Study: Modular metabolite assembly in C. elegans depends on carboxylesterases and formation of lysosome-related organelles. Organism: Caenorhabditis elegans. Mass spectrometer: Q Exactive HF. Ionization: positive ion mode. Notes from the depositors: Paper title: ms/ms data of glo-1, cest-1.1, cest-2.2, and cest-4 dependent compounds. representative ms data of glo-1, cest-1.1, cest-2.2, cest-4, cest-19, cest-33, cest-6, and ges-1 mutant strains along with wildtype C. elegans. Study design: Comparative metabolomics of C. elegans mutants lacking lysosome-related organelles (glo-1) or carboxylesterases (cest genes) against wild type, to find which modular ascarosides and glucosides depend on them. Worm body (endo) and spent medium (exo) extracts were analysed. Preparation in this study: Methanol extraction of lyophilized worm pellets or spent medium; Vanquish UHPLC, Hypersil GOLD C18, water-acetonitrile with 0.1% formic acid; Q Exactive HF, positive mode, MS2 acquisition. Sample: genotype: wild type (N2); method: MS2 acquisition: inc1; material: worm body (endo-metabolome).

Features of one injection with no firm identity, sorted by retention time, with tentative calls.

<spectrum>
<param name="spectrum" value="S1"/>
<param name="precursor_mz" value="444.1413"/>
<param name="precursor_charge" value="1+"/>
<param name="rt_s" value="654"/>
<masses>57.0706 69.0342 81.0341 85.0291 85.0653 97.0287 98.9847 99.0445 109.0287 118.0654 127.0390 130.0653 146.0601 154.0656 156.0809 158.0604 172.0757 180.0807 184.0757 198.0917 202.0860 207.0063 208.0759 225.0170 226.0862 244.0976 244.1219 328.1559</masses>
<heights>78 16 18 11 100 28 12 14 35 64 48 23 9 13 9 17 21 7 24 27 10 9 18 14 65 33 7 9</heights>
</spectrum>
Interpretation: [M+H]+ of C19H26NO9P; a weak lead is CC(C)CC(=O)OCC1OC(n2ccc3ccccc32)C(O)C(OP(=O)(O)O)C1O or something close to it.
Possible structures for C19H26NO9P [M+H]+ (probability): 0.15 CC(C)CC(=O)OCC1OC(n2ccc3ccccc32)C(O)C(OP(=O)(O)O)C1O; 0.14 CC(C)CC(=O)OC1C(OP(=O)(O)O)C(O)C(CO)OC1n1ccc2ccccc21; 0.71 not listed
Peak formulas, by exact mass: 244.0976: C14H14NO3+; 225.0170: C6H10O7P+; 208.0759: C14H10NO+; 207.0063: C6H8O6P+; 198.0917: C13H12NO+; 184.0757: C12H10NO+; 180.0807: C13H10N+; 172.0757: C11H10NO+; 158.0604: C10H8NO+; 156.0809: C11H10N+; 154.0656: C11H8N+; 146.0601: C9H8NO+; 130.0653: C9H8N+; 127.0390: C6H7O3+; 118.0654: C8H8N+; 109.0287: C6H5O2+; 99.0445: C5H7O2+; 98.9847: H4O4P+; 97.0287: C5H5O2+; 85.0653: C5H9O+; 85.0291: C4H5O2+; 81.0341: C5H5O+; 69.0342: C4H5O+; 57.0706: C4H9+

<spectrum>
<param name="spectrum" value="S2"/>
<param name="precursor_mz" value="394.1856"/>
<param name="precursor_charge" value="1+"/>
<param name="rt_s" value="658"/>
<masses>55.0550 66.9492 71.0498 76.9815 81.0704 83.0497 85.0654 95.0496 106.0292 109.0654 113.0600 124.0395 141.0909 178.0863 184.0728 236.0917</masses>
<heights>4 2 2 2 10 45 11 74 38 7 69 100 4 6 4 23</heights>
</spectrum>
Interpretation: Best ion formula, uncertain: C20H28NO7+.
Peak formulas, by exact mass: 236.0917: C12H14NO4+; 178.0863: C10H12NO2+; 141.0909: C8H13O2+; 124.0395: C6H6NO2+; 113.0600: C6H9O2+; 109.0654: C7H9O+; 106.0292: C6H4NO+; 95.0496: C6H7O+; 85.0654: C5H9O+; 83.0497: C5H7O+; 81.0704: C6H9+

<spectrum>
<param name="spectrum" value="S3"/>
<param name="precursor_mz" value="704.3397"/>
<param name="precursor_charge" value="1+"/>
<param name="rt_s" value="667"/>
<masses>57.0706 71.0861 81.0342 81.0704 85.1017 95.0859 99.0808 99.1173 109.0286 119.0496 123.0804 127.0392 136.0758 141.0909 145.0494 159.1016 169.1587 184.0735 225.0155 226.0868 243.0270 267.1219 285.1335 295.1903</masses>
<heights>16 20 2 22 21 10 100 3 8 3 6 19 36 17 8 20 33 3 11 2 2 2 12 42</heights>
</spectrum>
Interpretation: [M+H]+ of C33H54NO13P; a weak lead is CCCCCCCCCCC(=O)OC1C(Oc2ccc(C(O)CN)cc2)OC(COC(=O)CC(=O)CCCCC)C(O)C1OP(=O)(O)O or something close to it.
Possible structures for C33H54NO13P [M+H]+ (probability): 0.32 CCCCCCCCCCC(=O)OC1C(Oc2ccc(C(O)CN)cc2)OC(COC(=O)CC(=O)CCCCC)C(O)C1OP(=O)(O)O; 0.68 not listed
Peak formulas, by exact mass: 285.1335: C14H21O6+; 169.1587: C11H21O+; 159.1016: C8H15O3+; 145.0494: C6H9O4+; 141.0909: C8H13O2+; 136.0758: C8H10NO+; 127.0392: C6H7O3+; 123.0804: C8H11O+; 109.0286: C6H5O2+; 99.0808: C6H11O+; 95.0859: C7H11+; 85.1017: C6H13+; 81.0704: C6H9+; 71.0861: C5H11+; 57.0706: C4H9+
